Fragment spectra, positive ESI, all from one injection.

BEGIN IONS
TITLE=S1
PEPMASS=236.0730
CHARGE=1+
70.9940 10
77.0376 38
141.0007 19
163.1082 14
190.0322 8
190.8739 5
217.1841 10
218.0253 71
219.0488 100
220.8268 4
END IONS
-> Composition C12H14NO2S+; not identified further. Likely class: Benzene and substituted derivatives. A better scan would help confirm this. Confidence 0.97. It comes off at 20.6 min.
Peak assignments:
  70.9940 = C3H3S+
  77.0376 = C6H5+
  141.0007 = C6H5O2S+ loss of C6H9N
  190.0322 = C10H8NOS+ loss of C2H6O
  219.0488 = C12H11O2S+ loss of NH3

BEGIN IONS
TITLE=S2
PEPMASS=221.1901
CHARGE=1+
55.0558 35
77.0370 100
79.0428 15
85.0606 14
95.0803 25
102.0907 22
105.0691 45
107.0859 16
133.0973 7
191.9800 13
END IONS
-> Ion formula probably C15H25O+. Confidence 0.69. It comes off at 20.6 min.
Peak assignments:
  55.0558 = C4H7+
  77.0370 = C6H5+
  105.0691 = C8H9+
  107.0859 = C8H11+
Possible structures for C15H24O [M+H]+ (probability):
  8-(4-methylphenyl)octan-1-ol, Cc1ccc(CCCCCCCCO)cc1: 0.13
  2,6-di-tert-butyl-4-methylphenol, Cc1cc(C(C)(C)C)c(O)c(C(C)(C)C)c1: 0.07
  8-(2-methylphenyl)octan-1-ol, Cc1ccccc1CCCCCCCCO: 0.05
  something else: 0.75

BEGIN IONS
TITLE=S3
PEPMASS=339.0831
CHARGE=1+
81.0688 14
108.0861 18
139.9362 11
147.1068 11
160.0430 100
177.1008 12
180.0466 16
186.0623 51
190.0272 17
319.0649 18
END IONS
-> [M+H]+ of C15H18N2O3S2; a weak lead is Pyochelin Methyl Ester, COC(=O)C1CSC(C2CSC(c3ccccc3O)=N2)N1C or something close to it. Likely class: Carboxylic acids and derivatives. Confidence 0.57. It comes off at 20.7 min.
Peak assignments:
  81.0688 = C6H9+
  160.0430 = C6H10NO2S+
  177.1008 = C10H13N2O+
  180.0466 = C9H10NOS+
Possible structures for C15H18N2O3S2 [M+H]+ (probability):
  Pyochelin Methyl Ester, COC(=O)C1CSC(C2CSC(c3ccccc3O)=N2)N1C: 0.34
  Thiazostatin B, CN1C(C2CSC(c3ccccc3O)=N2)SCC1(C)C(=O)O: 0.31
  CCN1C(C(=O)O)CSC1C1CSC(c2ccccc2O)=N1: 0.04
  something else: 0.31

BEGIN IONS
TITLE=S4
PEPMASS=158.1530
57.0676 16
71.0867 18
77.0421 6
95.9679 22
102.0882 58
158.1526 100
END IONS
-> Ion formula probably C9H20NO+. A better scan would help confirm this. It comes off at 21.0 min.

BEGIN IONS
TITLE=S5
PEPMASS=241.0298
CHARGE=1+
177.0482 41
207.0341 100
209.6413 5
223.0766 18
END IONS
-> Ion formula probably C12H10NaO2S+. This ion alone may not settle the call. Much of the strong signal is not assigned to this ion. It comes off at 21.4 min.

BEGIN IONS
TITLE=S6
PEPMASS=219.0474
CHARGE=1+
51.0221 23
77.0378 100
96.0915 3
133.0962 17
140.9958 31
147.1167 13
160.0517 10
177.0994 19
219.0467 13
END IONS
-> Likely Diphenylsulfone, O=S(=O)(c1ccccc1)c1ccccc1 (C12H10O2S, [M+H]+). A better scan would help confirm this. Confidence 0.89. It comes off at 21.5 min.
Peak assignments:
  51.0221 = C4H3+
  77.0378 = C6H5+ phenyl
  219.0467 = C12H11O2S+ (precursor)
Possible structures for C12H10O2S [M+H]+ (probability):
  Diphenylsulfone, O=S(=O)(c1ccccc1)c1ccccc1: 0.89
  something else: 0.11

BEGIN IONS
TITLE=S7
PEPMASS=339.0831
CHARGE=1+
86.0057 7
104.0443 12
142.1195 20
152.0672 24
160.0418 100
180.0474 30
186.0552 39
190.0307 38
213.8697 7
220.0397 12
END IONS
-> Tentatively Pyochelin Methyl Ester, COC(=O)C1CSC(C2CSC(c3ccccc3O)=N2)N1C (C15H18N2O3S2, [M+H]+). A better scan would help confirm this. Confidence 0.58. It comes off at 21.6 min.
Peak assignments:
  86.0057 = C3H4NS+
  160.0418 = C6H10NO2S+
  180.0474 = C9H10NOS+
  186.0552 = C11H8NO2+
  190.0307 = C10H8NOS+
  220.0397 = C11H10NO2S+
Possible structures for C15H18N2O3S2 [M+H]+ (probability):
  Pyochelin Methyl Ester, COC(=O)C1CSC(C2CSC(c3ccccc3O)=N2)N1C: 0.58
  Thiazostatin B, CN1C(C2CSC(c3ccccc3O)=N2)SCC1(C)C(=O)O: 0.08
  something else: 0.34

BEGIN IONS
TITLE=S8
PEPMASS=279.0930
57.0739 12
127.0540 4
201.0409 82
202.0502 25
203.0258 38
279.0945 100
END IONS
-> Ion formula probably C18H16OP+. A better scan would help confirm this. Much of the strong signal is not assigned to this ion. It comes off at 21.9 min.

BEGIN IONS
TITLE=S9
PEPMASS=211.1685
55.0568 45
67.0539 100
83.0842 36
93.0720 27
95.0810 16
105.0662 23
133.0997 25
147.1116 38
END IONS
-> Ion formula probably C13H23O2+. Confidence 0.65. It comes off at 22.0 min.
Peak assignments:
  67.0539 = C5H7+
  83.0842 = C6H11+
  133.0997 = C10H13+ loss of C3H10O2

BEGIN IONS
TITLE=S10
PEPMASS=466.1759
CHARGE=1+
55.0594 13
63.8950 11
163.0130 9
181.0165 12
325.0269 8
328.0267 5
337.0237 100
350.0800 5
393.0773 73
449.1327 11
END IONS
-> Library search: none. Candidate ion formulas, none certain: C28H24N3O4+ (69% of fragment height). It comes off at 22.5 min.

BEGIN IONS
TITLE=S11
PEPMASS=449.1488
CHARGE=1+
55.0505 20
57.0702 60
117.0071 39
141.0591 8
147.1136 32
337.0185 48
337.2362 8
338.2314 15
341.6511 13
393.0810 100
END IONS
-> Ion formula probably C19H31O8P2+. A better scan would help confirm this. Much of the strong signal is not assigned to this ion. It comes off at 22.6 min.

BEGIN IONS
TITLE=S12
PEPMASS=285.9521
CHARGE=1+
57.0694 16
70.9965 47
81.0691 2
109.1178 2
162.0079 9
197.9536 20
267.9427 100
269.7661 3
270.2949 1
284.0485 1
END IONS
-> Likely inorganic or metal-containing ion. Confidence 0.80. It comes off at 22.6 min.

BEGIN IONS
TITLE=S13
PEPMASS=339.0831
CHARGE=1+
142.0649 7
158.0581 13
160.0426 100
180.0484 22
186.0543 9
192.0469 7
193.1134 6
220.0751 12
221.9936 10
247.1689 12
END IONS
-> [M+H]+ of C15H18N2O3S2; probably Pyochelin Methyl Ester, COC(=O)C1CSC(C2CSC(c3ccccc3O)=N2)N1C or a near isomer. Confidence 0.78. It comes off at 22.9 min.
Peak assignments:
  142.0649 = C10H8N+
  158.0581 = C10H8NO+
  160.0426 = C6H10NO2S+
  180.0484 = C9H10NOS+
  186.0543 = C11H8NO2+
  192.0469 = C10H10NOS+
  220.0751 = C15H10NO+
Possible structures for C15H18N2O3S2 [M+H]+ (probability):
  Pyochelin Methyl Ester, COC(=O)C1CSC(C2CSC(c3ccccc3O)=N2)N1C: 0.14
  Thiazostatin B, CN1C(C2CSC(c3ccccc3O)=N2)SCC1(C)C(=O)O: 0.14
  something else: 0.72

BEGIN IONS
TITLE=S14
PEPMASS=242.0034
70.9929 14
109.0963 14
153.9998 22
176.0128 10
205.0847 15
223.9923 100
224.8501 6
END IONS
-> Likely formula C10H8ClNO2S ([M+H]+, ion C10H9ClNO2S+). A better scan would help confirm this. Confidence 0.77. It comes off at 23.2 min.
Peak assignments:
  223.9923 = C10H7ClNOS+ loss of H2O

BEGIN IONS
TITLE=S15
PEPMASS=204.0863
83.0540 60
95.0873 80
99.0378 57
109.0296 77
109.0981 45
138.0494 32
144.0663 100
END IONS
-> Composition C8H14NO5+; not identified further. A better scan would help confirm this. Much of the strong signal is not assigned to this ion. It comes off at 23.4 min.

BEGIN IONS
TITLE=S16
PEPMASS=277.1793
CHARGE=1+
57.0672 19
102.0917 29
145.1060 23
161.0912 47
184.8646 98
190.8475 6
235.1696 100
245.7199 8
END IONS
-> Composition C17H25O3+; not identified further. A better scan would help confirm this. Much of the strong signal is not assigned to this ion. It comes off at 24.1 min.

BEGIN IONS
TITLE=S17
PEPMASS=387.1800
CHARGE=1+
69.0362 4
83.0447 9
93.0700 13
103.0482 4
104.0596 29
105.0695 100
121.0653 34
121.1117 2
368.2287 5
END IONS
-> Likely formula C22H26O6 ([M+H]+, ion C22H27O6+). Confidence 0.88. It comes off at 24.1 min.
Peak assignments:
  93.0700 = C7H9+
  105.0695 = C8H9+
  121.0653 = C8H9O+
Possible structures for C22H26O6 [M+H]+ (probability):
  Cc1ccc(C2OC3COC(c4ccc(C)cc4)OC3C(C(O)CO)O2)cc1: 0.51
  Cc1ccc(C2OCC(C3OC(c4ccc(C)cc4)OC3C(O)CO)O2)cc1: 0.05
  Cc1ccc(C2OCC(C(O)C(O)C3COC(c4ccc(C)cc4)O3)O2)cc1: 0.04
  something else: 0.40

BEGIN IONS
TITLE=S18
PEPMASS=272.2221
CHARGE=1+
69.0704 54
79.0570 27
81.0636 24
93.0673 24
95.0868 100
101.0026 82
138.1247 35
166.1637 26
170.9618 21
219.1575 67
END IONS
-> Ion formula probably C15H30NO3+. Much of the strong signal is not assigned to this ion. It comes off at 24.3 min.

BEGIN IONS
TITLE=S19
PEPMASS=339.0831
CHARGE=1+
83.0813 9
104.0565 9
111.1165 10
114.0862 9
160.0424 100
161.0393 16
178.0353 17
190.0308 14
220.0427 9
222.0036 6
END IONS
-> [M+H]+ of C15H18N2O3S2; probably Pyochelin Methyl Ester, COC(=O)C1CSC(C2CSC(c3ccccc3O)=N2)N1C or a near isomer. A better scan would help confirm this. Confidence 0.74. It comes off at 24.3 min.
Peak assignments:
  111.1165 = C8H15+
  160.0424 = C6H10NO2S+
  178.0353 = C6H12NOS2+
  190.0308 = C10H8NOS+
  220.0427 = C11H10NO2S+
  222.0036 = C10H8NOS2+
Possible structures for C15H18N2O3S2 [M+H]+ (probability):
  Pyochelin Methyl Ester, COC(=O)C1CSC(C2CSC(c3ccccc3O)=N2)N1C: 0.24
  Thiazostatin B, CN1C(C2CSC(c3ccccc3O)=N2)SCC1(C)C(=O)O: 0.16
  something else: 0.60

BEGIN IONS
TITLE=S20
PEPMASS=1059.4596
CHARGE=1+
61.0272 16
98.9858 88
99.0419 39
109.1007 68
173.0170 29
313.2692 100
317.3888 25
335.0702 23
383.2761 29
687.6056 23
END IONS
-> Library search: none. No formula scored well. Fragments with one fitting formula: 61.0272 C2H5O2+. It comes off at 24.4 min.

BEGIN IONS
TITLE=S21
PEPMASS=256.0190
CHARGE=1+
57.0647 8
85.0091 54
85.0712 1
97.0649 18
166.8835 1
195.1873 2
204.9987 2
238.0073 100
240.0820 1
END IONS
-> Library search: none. Candidate ion formulas, none certain: C11H11ClNO2S+ (71% of fragment height). If right, neutral C11H10ClNO2S, [M+H]+. Under C11H11ClNO2S+: main product ions: 238.0073 C11H9ClNOS+, 97.0649 C6H9O+, 85.0091 C4H5S+. Precursor loses H2O to 238.0073. It comes off at 24.4 min.

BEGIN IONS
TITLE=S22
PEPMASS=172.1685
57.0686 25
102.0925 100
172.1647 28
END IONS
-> Likely formula C10H21NO ([M+H]+, ion C10H22NO+). A better scan would help confirm this. Confidence 0.93. It comes off at 24.5 min.
Peak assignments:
  57.0686 = C4H9+
  102.0925 = C5H12NO+ loss of C5H10
Possible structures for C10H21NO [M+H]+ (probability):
  Decanamide, CCCCCCCCCC(N)=O: 0.42
  something else: 0.58

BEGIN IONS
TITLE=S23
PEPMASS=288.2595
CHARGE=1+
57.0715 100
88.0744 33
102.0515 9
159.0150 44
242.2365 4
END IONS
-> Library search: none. No formula scored well. Fragments with one fitting formula: 88.0744 C4H10NO+, 57.0715 C4H9+. It comes off at 24.5 min.

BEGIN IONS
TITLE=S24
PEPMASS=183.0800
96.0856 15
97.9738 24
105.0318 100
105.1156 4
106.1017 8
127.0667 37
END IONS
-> Tentatively Benzophenone, O=C(c1ccccc1)c1ccccc1 (C13H10O, [M+H]+). Confidence 0.56. It comes off at 24.7 min.
Peak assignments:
  105.0318 = C7H5O+ loss of C6H6
Possible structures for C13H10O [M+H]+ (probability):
  Benzophenone, O=C(c1ccccc1)c1ccccc1: 0.56
  something else: 0.44

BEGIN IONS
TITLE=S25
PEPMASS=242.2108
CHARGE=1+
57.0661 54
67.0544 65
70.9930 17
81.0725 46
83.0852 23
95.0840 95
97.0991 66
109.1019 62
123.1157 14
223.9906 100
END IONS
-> Composition C14H28NO2+; not identified further. Confidence 0.90. It comes off at 24.7 min.
Peak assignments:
  67.0544 = C5H7+
  83.0852 = C6H11+
  95.0840 = C7H11+
  97.0991 = C7H13+
  109.1019 = C8H13+
  123.1157 = C9H15+

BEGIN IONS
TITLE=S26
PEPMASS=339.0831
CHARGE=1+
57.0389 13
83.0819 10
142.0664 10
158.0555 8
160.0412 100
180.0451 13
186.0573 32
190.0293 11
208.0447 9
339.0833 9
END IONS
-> Likely formula C15H18N2O3S2 ([M+H]+, ion C15H19N2O3S2+). Likely class: Carboxylic acids and derivatives. A better scan would help confirm this. Confidence 0.88. It comes off at 24.8 min.
Peak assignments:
  160.0412 = C6H10NO2S+
  186.0573 = C8H12NO2S+
  339.0833 = C15H19N2O3S2+ (precursor)
Possible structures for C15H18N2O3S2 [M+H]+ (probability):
  Pyochelin Methyl Ester, COC(=O)C1CSC(C2CSC(c3ccccc3O)=N2)N1C: 0.30
  Thiazostatin B, CN1C(C2CSC(c3ccccc3O)=N2)SCC1(C)C(=O)O: 0.18
  something else: 0.52

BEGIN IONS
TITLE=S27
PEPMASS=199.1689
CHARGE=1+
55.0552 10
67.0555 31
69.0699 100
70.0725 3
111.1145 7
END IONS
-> Likely formula C12H22O2 ([M+H]+, ion C12H23O2+). Confidence 0.71. It comes off at 25.2 min.
Peak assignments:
  55.0552 = C4H7+
  67.0555 = C5H7+
  69.0699 = C5H9+
Possible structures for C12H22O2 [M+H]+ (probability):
  Citronellyloxyacetaldehyde, CC(C)=CCCC(C)CCOCC=O: 0.15
  Citronellyl acetate, CC(=O)OCCC(C)CCC=C(C)C: 0.04
  something else: 0.81

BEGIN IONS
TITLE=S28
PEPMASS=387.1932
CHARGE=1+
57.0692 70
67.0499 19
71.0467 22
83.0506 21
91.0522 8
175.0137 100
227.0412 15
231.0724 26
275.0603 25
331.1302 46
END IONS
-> Ion formula probably C21H27N2O5+. Confidence 0.75. It comes off at 25.3 min.
Peak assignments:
  57.0692 = C4H9+
  83.0506 = C5H7O+
  91.0522 = C7H7+
  331.1302 = C17H19N2O5+ loss of C4H8

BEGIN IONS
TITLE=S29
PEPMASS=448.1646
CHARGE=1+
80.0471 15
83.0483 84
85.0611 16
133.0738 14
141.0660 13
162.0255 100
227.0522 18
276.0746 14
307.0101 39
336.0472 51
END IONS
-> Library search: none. Candidate ion formulas, none certain: C21H27N3O6P+ (82% of fragment height). It comes off at 25.3 min.

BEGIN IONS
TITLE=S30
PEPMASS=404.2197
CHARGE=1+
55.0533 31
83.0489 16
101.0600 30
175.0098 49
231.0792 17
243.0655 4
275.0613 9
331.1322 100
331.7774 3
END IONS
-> Likely metal adduct ion. Confidence 0.57. It comes off at 25.3 min.

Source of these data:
Sample origin: Streptomyces sp.
MS platform: 6530A Q-TOF LC/MS
Latitude and longitude as deposited: 18.06 N, 89.48 W
Strain: KL109B
Title: Mexican Actinobacterial Isolates
Repository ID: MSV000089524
